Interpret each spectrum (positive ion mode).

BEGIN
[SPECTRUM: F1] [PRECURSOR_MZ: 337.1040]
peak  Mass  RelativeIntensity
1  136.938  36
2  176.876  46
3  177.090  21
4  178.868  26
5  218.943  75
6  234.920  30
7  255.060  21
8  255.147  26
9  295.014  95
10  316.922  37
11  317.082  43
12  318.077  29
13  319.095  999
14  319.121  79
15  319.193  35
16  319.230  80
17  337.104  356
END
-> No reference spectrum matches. Candidate ion formulas, none certain: C15H17N2O7+, score 0.38. Precursor loses H2O to 319.095. Retention 28 s.

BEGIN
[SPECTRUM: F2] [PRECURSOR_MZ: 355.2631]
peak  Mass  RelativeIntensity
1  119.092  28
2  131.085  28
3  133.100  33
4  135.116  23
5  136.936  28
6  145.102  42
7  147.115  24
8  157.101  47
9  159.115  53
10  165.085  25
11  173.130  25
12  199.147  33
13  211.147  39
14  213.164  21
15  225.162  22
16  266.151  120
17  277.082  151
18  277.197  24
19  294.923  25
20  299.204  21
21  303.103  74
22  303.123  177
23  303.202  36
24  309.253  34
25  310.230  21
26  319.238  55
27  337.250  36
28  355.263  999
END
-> Ion formula probably C24H35O2+. Retention 30 s.

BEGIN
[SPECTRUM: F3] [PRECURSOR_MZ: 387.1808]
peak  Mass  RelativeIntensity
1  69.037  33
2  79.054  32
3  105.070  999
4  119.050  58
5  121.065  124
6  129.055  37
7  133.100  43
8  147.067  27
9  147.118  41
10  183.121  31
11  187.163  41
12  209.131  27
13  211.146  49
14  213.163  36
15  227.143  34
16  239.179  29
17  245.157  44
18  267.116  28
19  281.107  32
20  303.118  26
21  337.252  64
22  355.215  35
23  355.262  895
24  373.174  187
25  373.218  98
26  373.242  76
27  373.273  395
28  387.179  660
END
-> Ion C22H27O6+, likely [M+H]+ of C22H26O6; structure open. Retention 31 s.

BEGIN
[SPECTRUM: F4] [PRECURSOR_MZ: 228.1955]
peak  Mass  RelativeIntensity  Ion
1  55.056  238
2  67.056  275
3  69.072  90
4  79.054  67  C6H7+
5  81.070  254  C6H9+
6  83.086  189  C6H11+
7  93.070  54  C7H9+
8  95.086  346  C7H11+
9  97.064  40  C6H9O+
10  97.102  126  C7H13+
11  107.086  41  C8H11+
12  109.102  217  C8H13+
13  119.085  112  C9H11+
14  121.101  49  C9H13+
15  123.116  62  C9H15+
16  133.100  113  C10H13+ (loss of C3H13NO2)
17  135.117  58  C10H15+ (loss of C3H11NO2)
18  137.095  70
19  147.115  88
20  149.133  73  C11H17+ (loss of C2H9NO2)
21  151.111  36  C10H15O+ (loss of C3H11NO)
22  151.147  76  C11H19+ (loss of C2H7NO2)
23  175.146  536
24  193.159  327  C13H21O+ (loss of H2O + NH3)
25  211.169  161  C13H23O2+ (loss of NH3)
26  214.182  90  C12H24NO2+ (loss of CH2)
27  215.163  36
28  228.194  999  precursor
END
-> Composition C13H26NO2+; not identified further. Likely class: Fatty Acyls. Estimated probability 1.00. Retention 32 s.

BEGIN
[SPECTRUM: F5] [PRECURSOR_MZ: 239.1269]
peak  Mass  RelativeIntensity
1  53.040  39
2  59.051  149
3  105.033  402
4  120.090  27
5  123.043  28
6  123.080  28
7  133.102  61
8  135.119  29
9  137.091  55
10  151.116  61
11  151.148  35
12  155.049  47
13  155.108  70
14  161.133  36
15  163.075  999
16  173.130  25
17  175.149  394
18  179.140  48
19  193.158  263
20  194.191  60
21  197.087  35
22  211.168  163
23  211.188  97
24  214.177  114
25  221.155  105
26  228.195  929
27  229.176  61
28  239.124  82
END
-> Ion C13H19O4+, likely [M+H]+ of C13H18O4; structure open. Retention 33 s.

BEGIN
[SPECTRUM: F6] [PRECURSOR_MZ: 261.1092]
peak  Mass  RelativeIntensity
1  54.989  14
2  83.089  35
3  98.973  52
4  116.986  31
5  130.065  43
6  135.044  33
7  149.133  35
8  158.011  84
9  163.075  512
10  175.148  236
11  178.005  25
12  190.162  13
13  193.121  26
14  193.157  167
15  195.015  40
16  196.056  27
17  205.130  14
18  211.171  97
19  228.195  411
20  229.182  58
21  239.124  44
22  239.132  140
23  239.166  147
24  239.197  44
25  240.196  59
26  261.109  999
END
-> Composition C13H18NaO4+; not identified further. This ion alone may not settle the call. Retention 33 s.

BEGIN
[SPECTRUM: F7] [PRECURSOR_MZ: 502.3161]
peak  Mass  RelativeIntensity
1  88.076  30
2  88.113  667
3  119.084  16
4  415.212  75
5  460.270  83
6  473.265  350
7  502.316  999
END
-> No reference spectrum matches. Formula: undetermined. Precursor loses C3H6 to 460.270. Small ions: 88.113 C5H14N+. Retention 34 s.

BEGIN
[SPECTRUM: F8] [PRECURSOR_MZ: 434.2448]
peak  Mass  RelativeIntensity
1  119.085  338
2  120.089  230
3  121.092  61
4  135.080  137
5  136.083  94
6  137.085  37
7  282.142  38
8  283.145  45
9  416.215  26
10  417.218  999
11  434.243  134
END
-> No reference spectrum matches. Candidate ion formulas, none certain: C26H32N3O3+, score 0.83. Top candidate: [M+H]+ of C26H31N3O3. Under C26H32N3O3+: peaks explained: 417.218 C26H29N2O3+, 283.145 C17H19N2O2+, 135.080 C9H11O+, 119.085 C9H11+. Precursor loses NH3 to 417.218. Retention 35 s.

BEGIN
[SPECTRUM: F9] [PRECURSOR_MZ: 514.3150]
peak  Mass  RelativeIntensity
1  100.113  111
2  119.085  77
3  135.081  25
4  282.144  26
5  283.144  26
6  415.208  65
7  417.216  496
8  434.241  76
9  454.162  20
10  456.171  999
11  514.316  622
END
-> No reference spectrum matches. Formula: undetermined. Small ions: 119.085 C9H11+, 100.113 C6H14N+. Retention 35 s.

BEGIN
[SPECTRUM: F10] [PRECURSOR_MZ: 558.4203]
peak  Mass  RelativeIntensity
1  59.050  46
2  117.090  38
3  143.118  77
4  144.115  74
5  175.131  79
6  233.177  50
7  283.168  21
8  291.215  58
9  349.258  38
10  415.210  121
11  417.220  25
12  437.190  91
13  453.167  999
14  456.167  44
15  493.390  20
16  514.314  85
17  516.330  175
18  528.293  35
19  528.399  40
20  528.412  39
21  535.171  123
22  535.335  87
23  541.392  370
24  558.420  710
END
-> Ion formula probably C27H60NO10+. A better scan would help confirm this. Much of the strong signal is not assigned to this ion. Retention 36 s.

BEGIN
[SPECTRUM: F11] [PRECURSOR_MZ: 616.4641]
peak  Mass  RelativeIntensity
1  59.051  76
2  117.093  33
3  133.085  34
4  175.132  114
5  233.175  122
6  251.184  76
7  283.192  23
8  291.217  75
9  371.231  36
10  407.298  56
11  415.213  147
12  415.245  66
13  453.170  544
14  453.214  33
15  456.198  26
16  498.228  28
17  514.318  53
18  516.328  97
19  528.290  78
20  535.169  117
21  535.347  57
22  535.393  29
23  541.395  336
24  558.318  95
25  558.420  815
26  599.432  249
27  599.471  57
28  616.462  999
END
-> Ion formula probably C30H66NO11+. Retention 36 s.

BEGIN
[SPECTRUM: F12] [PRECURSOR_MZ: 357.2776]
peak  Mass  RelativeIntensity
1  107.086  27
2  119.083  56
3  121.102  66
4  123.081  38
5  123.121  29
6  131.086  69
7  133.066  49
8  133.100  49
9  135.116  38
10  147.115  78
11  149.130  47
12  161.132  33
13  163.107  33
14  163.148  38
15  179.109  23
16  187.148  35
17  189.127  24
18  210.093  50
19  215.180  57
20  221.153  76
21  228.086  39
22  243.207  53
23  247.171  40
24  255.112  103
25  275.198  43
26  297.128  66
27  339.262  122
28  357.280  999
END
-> Ion formula probably C24H37O2+. Retention 37 s.

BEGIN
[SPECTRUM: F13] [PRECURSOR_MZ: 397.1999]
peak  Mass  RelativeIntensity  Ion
1  115.052  83
2  117.072  21
3  119.086  999  C9H11+
4  133.080  22
5  133.099  22
6  157.097  32
7  171.115  58
8  195.137  66  C12H19O2+
9  207.134  27
10  215.181  74
11  221.152  52  C14H21O2+
12  227.119  77
13  229.197  38
14  239.178  29
15  255.109  66
16  261.180  62
17  263.143  21
18  275.205  63
19  339.273  35
20  357.180  60
21  357.208  36
22  357.256  30
23  357.279  638
24  380.318  37
25  397.201  591  precursor
END
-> Composition C24H29O5+; not identified further. A better scan would help confirm this. Estimated probability 0.94. Retention 37 s.
Candidates for C24H30O6 [M+H-H2O]+, with the chance of each: Dimethyldibenzylidene sorbitol, Cc1ccc(C2OC3COC(c4ccc(C)c(C)c4)OC3C(C(O)CO)O2)cc1C 0.17 | Cc1ccc(C)c(C2OC3COC(c4cc(C)ccc4C)OC3C(C(O)CO)O2)c1 0.06 | none of these 0.77

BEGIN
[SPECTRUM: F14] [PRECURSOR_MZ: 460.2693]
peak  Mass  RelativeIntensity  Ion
1  119.086  625  C9H11+
2  129.054  17
3  135.080  191  C9H11O+
4  147.065  17
5  281.139  112  C15H21O5+
6  295.118  17
7  397.202  17
8  415.213  816  C24H31O6+ (loss of C2H7N)
9  443.208  25
10  460.271  999  precursor
END
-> Ion formula probably C26H38NO6+. Estimated probability 0.59. Retention 45 s.

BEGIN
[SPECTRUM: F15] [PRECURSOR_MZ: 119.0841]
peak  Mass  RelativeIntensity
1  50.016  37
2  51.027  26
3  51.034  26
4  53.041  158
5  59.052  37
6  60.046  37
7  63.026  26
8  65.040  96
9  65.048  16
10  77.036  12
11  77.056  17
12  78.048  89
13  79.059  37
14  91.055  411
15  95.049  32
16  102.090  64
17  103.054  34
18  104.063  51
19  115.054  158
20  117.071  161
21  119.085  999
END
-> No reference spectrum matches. Formula: undetermined. Small ions: 91.055 C7H7+, 60.046 C2H6NO+. Often a marker: 91.055 (benzyl or tropylium); isomers are possible. Retention 48 s.

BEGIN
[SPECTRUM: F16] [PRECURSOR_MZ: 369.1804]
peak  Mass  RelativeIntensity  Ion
1  55.058  26
2  83.050  93  C5H7O+
3  175.015  71
4  227.047  42  C12H7N2O3+
5  257.056  126  C13H9N2O4+
6  281.136  87
7  281.256  28
8  313.120  999  C17H17N2O4+ (loss of C4H8)
9  369.182  585  precursor
END
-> Ion formula probably C21H25N2O4+. Estimated probability 0.73. Retention 49 s.

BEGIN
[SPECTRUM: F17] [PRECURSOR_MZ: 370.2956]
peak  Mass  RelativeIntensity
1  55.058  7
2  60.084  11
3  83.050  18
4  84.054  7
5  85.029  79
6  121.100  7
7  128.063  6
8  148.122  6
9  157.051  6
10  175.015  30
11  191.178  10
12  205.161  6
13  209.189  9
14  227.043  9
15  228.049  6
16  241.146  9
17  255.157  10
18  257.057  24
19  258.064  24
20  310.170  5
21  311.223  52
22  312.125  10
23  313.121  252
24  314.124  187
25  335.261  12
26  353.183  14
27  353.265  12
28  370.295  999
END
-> Ion formula probably C21H40NO4+. The call may need more than this one scan. Retention 49 s.

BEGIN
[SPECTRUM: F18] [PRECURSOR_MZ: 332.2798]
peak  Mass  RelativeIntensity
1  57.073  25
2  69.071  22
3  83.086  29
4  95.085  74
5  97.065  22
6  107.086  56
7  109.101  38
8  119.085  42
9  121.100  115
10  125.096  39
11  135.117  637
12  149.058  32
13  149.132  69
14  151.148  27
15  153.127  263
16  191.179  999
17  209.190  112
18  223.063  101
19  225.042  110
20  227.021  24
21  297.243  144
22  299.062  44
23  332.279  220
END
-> Ion C18H38NO4+, likely [M+NH4]+ of C18H34O4; structure open. Retention 50 s.

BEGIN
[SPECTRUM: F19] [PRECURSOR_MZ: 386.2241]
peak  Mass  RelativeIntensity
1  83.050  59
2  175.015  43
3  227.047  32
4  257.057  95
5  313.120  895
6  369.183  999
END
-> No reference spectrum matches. Candidate ion formulas, none certain: C25H28N3O+, score 0.11. Small ions: 83.050 C5H7O+. Retention 51 s.

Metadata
Species: Mus musculus
Treatment: maternal control diet, no BPA
Material: plasma
Time: 10 months
Dataset: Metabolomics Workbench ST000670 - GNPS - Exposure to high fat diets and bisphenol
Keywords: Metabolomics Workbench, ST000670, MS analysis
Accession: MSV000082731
